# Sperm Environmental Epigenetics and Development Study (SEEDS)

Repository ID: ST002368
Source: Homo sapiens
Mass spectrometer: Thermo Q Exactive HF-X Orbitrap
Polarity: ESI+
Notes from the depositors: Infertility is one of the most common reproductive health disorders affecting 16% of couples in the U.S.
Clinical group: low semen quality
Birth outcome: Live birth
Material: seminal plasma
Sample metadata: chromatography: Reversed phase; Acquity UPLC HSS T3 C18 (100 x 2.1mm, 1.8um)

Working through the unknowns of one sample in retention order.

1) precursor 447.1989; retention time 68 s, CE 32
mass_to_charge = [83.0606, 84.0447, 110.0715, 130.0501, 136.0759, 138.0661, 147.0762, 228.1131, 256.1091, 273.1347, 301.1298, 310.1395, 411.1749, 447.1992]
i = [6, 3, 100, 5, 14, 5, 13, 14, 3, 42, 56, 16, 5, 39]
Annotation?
Likely NC(=O)CCC(NC(=O)C(Cc1ccc(O)cc1)NC(=O)C(N)Cc1cnc[nH]1)C(=O)O or a close isomer (C20H26N6O6, [M+H]+). Class: Polypeptides. Confidence 0.74.
Peaks:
- m/z 83.0606 C4H7N2+
- m/z 110.0715 C5H8N3+
- m/z 130.0501 C5H8NO3+
- m/z 136.0759 C8H10NO+
- m/z 138.0661 C6H8N3O+
- m/z 147.0762 C5H11N2O3+
- m/z 228.1131 C13H14N3O+
- m/z 273.1347 C14H17N4O2+
- m/z 301.1298 C15H17N4O3+
- m/z 310.1395 C14H20N3O5+
- m/z 447.1992 precursor
Possible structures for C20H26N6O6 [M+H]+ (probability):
- NC(=O)CCC(NC(=O)C(Cc1ccc(O)cc1)NC(=O)C(N)Cc1cnc[nH]1)C(=O)O: 0.74
- not listed: 0.26

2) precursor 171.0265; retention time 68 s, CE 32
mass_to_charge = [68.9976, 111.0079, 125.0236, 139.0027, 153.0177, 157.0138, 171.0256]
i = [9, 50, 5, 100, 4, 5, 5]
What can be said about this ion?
Ion formula probably C5H8NaO5+. This ion alone may not settle the call. Some main peaks are unassigned, so the spectrum may be mixed.

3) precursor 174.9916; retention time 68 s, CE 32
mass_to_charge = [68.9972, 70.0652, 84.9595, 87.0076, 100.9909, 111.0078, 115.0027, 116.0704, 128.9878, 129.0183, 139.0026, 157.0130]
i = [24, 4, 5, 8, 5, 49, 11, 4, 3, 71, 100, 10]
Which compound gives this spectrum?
Likely calcium adduct ion: CaC4H7O5+. A better scan would help confirm this. Confidence 0.90. The spectrum may be mixed.
